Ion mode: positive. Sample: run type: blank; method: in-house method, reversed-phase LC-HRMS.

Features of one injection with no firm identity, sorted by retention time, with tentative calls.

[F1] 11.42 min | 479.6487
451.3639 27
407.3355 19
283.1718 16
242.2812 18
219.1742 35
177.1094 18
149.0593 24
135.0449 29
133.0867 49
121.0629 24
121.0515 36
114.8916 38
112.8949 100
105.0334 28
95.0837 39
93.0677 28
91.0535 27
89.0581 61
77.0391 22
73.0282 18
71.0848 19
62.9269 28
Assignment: Small ions: 73.0282 C3H5O2+. No confident formula. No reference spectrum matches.

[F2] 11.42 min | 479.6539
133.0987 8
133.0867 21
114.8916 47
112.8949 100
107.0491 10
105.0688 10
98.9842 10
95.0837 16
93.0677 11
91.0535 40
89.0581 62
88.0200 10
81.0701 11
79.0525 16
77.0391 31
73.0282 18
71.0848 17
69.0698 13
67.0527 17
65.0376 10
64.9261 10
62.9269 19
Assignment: Small ions: 107.0491 C7H7O+, 81.0701 C6H9+, 73.0282 C3H5O2+, 69.0698 C5H9+. No confident formula. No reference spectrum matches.

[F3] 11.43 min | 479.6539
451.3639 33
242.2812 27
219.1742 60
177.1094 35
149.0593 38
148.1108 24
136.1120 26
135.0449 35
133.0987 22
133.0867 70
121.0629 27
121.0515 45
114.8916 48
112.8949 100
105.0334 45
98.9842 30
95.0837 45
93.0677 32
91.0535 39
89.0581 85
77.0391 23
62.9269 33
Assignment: Small ions: 136.1120 C9H14N+. No confident formula. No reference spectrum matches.

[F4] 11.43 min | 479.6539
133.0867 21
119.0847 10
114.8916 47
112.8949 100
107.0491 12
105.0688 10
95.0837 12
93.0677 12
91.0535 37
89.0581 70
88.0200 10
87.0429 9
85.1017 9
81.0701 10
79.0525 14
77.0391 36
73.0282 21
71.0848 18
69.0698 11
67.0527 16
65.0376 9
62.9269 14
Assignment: Small ions: 107.0491 C7H7O+, 81.0701 C6H9+, 73.0282 C3H5O2+, 69.0698 C5H9+. No confident formula. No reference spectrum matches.

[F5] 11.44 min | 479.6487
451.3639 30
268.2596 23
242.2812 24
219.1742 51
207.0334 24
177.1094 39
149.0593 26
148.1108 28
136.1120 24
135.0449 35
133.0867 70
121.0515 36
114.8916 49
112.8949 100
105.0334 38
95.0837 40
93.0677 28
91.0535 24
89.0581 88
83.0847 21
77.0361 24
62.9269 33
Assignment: Small ions: 136.1120 C9H14N+. No confident formula. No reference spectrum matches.

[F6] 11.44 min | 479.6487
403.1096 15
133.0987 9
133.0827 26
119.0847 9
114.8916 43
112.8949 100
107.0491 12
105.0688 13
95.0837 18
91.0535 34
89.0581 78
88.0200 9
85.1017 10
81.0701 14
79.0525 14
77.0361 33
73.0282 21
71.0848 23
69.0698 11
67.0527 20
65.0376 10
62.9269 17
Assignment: Small ions: 107.0491 C7H7O+, 81.0701 C6H9+, 73.0282 C3H5O2+, 69.0698 C5H9+. No confident formula. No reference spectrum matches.

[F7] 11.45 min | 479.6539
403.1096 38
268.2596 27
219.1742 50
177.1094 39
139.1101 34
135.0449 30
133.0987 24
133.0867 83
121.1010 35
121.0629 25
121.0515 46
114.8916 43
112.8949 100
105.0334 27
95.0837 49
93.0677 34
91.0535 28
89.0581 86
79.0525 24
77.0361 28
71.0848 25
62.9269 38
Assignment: Small ions: 121.1010 C9H13+. No confident formula. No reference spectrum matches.

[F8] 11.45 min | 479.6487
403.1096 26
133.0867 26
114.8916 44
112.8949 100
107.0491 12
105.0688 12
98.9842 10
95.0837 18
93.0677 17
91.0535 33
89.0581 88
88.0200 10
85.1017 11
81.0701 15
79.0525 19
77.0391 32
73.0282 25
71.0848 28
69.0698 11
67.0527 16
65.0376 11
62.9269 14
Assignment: Small ions: 107.0491 C7H7O+, 81.0701 C6H9+, 73.0282 C3H5O2+, 69.0698 C5H9+. No confident formula. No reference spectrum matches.
